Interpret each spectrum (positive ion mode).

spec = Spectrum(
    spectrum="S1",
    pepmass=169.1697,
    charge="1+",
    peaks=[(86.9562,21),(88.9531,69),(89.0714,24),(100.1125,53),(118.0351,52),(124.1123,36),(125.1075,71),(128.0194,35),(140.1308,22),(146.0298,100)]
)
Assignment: Best ion formula, uncertain: C10H21N2+. This spectrum alone may not be enough to confirm it. Some main peaks are unassigned, so the spectrum may be mixed. Observed at 510 s.

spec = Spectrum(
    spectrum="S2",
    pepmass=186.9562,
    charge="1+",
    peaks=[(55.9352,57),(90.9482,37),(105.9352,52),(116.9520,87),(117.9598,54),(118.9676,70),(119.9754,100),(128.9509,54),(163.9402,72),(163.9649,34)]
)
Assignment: Reads as inorganic or metal-containing ion. Observed at 509 s.

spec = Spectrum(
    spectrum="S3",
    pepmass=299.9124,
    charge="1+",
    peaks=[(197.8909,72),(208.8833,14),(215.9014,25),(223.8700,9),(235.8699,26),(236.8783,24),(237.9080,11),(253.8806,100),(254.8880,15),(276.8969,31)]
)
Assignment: Reads as inorganic or metal-containing ion. Observed at 513 s.

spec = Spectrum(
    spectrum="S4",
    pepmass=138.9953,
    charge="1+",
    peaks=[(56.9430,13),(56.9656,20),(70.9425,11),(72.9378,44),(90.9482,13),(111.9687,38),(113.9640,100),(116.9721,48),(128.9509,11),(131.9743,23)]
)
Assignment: Reads as inorganic or metal-containing ion. Observed at 510 s.

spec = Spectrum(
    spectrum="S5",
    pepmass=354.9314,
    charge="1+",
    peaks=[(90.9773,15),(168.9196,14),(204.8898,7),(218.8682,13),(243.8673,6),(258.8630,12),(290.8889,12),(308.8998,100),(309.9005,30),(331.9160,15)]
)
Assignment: Reads as inorganic or metal-containing ion. Observed at 509 s.

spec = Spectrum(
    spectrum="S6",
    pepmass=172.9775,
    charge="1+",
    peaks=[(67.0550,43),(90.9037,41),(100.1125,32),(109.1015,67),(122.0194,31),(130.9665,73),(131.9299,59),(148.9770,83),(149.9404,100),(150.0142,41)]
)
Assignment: Likely iron adduct ion: FeC5H6N2Na+. Observed at 511 s.

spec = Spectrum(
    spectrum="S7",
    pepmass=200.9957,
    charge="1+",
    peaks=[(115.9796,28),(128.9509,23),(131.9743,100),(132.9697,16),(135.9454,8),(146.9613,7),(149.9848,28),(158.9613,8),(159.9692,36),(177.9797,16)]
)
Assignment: Reads as inorganic or metal-containing ion. Observed at 513 s.

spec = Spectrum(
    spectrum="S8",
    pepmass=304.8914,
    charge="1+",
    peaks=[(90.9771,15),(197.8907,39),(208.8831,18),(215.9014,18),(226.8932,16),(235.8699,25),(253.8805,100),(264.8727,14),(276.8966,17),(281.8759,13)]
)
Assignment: Reads as inorganic or metal-containing ion. Observed at 513 s.

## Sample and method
MS platform: Q Exactive
Study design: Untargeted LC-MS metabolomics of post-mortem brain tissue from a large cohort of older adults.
Run type: blank
Dataset: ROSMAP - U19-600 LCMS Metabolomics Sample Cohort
